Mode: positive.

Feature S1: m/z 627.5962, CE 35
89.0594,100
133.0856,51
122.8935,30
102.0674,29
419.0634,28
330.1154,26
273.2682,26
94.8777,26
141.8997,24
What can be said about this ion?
By mass alone: 89.0594 C4H9O2+. Commonly read as 89.0594 (polyethylene glycol unit), though other structures fit. Retention time: 0.6 min.

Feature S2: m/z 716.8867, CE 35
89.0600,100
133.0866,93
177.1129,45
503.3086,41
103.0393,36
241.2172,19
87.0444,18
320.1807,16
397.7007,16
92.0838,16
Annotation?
By mass alone: 89.0600 C4H9O2+, 87.0444 C4H7O2+. Commonly read as 89.0600 (polyethylene glycol unit), though other structures fit. Retention time: 0.4 min.

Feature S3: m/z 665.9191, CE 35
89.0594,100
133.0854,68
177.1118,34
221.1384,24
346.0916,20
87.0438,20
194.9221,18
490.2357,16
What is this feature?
By mass alone: 89.0594 C4H9O2+, 87.0438 C4H7O2+. Commonly read as 89.0594 (polyethylene glycol unit), though other structures fit. Retention time: 0.9 min.

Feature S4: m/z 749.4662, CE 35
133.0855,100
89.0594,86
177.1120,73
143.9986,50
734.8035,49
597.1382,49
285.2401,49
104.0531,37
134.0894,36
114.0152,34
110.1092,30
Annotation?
Best ion formula, uncertain: C38H69O14+. Retention time: 0.4 min.

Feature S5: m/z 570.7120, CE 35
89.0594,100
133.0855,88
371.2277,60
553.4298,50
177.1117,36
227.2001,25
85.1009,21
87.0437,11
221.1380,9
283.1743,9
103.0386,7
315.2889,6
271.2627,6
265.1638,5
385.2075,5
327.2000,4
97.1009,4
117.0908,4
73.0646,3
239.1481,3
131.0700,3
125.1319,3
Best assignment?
By mass alone: 103.0386 C4H7O3+, 89.0594 C4H9O2+, 87.0437 C4H7O2+, 85.1009 C6H13+. Commonly read as 89.0594 (polyethylene glycol unit), though other structures fit. Retention time: 0.6 min.

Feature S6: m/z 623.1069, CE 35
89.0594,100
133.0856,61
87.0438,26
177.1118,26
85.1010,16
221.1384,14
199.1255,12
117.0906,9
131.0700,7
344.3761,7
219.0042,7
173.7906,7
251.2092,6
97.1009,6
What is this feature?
By mass alone: 131.0700 C6H11O3+, 117.0906 C6H13O2+, 97.1009 C7H13+, 89.0594 C4H9O2+, 87.0438 C4H7O2+, 85.1010 C6H13+. Commonly read as 89.0594 (polyethylene glycol unit), though other structures fit. Retention time: 0.3 min.

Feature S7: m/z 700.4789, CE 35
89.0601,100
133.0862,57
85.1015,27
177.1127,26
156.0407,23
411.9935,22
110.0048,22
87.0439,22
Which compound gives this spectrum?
By mass alone: 89.0601 C4H9O2+, 87.0439 C4H7O2+, 85.1015 C6H13+. Commonly read as 89.0601 (polyethylene glycol unit), though other structures fit. The spectrum may be mixed. Retention time: 0.2 min.

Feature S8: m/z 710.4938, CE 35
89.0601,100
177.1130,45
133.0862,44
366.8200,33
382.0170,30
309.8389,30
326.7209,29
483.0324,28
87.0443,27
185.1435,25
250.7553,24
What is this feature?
By mass alone: 89.0601 C4H9O2+, 87.0443 C4H7O2+. Commonly read as 89.0601 (polyethylene glycol unit), though other structures fit. Retention time: 0.4 min.

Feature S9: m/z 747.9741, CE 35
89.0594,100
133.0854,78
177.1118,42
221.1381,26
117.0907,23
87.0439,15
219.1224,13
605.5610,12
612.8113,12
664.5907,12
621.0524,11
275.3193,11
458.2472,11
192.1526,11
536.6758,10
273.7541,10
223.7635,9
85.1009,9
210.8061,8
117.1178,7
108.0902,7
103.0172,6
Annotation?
By mass alone: 117.0907 C6H13O2+, 89.0594 C4H9O2+, 87.0439 C4H7O2+, 85.1009 C6H13+. Commonly read as 89.0594 (polyethylene glycol unit), though other structures fit. Retention time: 0.8 min.

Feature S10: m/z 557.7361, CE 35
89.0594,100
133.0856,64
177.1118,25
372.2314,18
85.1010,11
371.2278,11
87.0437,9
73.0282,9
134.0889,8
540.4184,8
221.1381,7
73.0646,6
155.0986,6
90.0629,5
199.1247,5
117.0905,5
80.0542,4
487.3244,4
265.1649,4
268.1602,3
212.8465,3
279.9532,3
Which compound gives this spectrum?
By mass alone: 117.0905 C6H13O2+, 89.0594 C4H9O2+, 87.0437 C4H7O2+, 85.1010 C6H13+, 73.0646 C4H9O+, 73.0282 C3H5O2+. Commonly read as 89.0594 (polyethylene glycol unit), though other structures fit. The spectrum may be mixed. Retention time: 0.5 min.

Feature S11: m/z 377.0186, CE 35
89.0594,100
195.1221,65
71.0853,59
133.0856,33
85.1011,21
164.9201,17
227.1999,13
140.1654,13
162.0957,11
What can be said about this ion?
By mass alone: 89.0594 C4H9O2+, 85.1011 C6H13+, 71.0853 C5H11+. Commonly read as 89.0594 (polyethylene glycol unit), though other structures fit. Retention time: 0.6 min.

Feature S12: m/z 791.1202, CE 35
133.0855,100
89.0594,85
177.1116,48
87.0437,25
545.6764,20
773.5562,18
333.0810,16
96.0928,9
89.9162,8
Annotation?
By mass alone: 89.0594 C4H9O2+, 87.0437 C4H7O2+. Commonly read as 89.0594 (polyethylene glycol unit), though other structures fit. Retention time: 0.1 min.

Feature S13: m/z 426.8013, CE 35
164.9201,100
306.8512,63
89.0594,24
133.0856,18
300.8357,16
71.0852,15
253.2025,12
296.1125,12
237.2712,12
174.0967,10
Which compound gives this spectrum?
Reads as inorganic or metal-containing ion. Confidence 0.80. Retention time: 0.4 min.

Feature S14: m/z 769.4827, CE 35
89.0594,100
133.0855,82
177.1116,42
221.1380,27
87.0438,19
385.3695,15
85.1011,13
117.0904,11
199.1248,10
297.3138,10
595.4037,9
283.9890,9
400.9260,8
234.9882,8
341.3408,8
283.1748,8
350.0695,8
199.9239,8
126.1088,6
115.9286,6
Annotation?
By mass alone: 117.0904 C6H13O2+, 89.0594 C4H9O2+, 87.0438 C4H7O2+, 85.1011 C6H13+. Commonly read as 89.0594 (polyethylene glycol unit), though other structures fit. Retention time: 1.1 min.

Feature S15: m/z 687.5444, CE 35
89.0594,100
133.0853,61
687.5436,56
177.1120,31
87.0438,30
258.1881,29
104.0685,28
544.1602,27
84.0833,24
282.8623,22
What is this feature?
By mass alone: 89.0594 C4H9O2+, 87.0438 C4H7O2+. Commonly read as 89.0594 (polyethylene glycol unit), though other structures fit. The spectrum may be mixed. Retention time: 0.1 min.

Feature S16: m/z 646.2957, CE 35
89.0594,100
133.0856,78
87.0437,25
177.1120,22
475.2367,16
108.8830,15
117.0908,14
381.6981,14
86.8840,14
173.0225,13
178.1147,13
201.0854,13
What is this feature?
By mass alone: 117.0908 C6H13O2+, 89.0594 C4H9O2+, 87.0437 C4H7O2+. Commonly read as 89.0594 (polyethylene glycol unit), though other structures fit. Retention time: 0.1 min.

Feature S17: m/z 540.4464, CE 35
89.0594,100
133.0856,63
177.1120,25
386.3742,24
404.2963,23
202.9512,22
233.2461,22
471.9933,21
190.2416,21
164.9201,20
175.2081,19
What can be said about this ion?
Best ion formula, uncertain: C28H62NO8+. Confidence 0.61. The spectrum may be mixed. Retention time: 0.1 min.
Chance of each structure for C28H58O8 [M+NH4]+: CCCCCCCCCCCCCCOCCOCCOCCOCCOCCOCCOCCO 0.39; other 0.61

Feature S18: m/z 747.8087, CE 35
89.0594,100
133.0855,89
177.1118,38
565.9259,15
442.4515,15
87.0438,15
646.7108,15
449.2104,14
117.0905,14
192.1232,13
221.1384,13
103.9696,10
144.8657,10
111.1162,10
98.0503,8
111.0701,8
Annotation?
By mass alone: 117.0905 C6H13O2+, 111.1162 C8H15+, 89.0594 C4H9O2+, 87.0438 C4H7O2+. Commonly read as 89.0594 (polyethylene glycol unit), though other structures fit. Retention time: 0.5 min.

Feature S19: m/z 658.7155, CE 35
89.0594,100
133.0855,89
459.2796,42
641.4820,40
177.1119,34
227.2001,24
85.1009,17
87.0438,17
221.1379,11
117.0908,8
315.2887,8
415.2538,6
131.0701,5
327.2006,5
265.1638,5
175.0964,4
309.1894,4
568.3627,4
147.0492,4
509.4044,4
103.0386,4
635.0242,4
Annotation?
By mass alone: 131.0701 C6H11O3+, 117.0908 C6H13O2+, 89.0594 C4H9O2+, 87.0438 C4H7O2+, 85.1009 C6H13+. Commonly read as 89.0594 (polyethylene glycol unit), though other structures fit. Retention time: 0.1 min.

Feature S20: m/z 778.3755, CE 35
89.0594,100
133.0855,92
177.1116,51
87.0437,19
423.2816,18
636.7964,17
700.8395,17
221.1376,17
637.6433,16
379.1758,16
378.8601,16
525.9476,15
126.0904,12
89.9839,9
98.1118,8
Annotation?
By mass alone: 89.0594 C4H9O2+, 87.0437 C4H7O2+. Commonly read as 89.0594 (polyethylene glycol unit), though other structures fit. Retention time: 0.6 min.

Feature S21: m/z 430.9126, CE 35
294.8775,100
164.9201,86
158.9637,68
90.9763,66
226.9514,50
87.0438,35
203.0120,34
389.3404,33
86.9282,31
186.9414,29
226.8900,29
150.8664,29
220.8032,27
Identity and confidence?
Reads as inorganic or metal-containing ion. Confidence 0.80. Retention time: 0.5 min.

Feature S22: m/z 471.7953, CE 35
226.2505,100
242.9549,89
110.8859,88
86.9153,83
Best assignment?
Reads as inorganic or metal-containing ion. Confidence 0.65. Retention time: 0.7 min.

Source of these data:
Organism: Homo sapiens
Instrument: Obitrap ID-X Tribrid
Clinical group: deceased body donor
Decomposition stage: Skeletonised
Time: 219 days post-mortem
Method: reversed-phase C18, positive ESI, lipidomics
Material: tibial bone
Project: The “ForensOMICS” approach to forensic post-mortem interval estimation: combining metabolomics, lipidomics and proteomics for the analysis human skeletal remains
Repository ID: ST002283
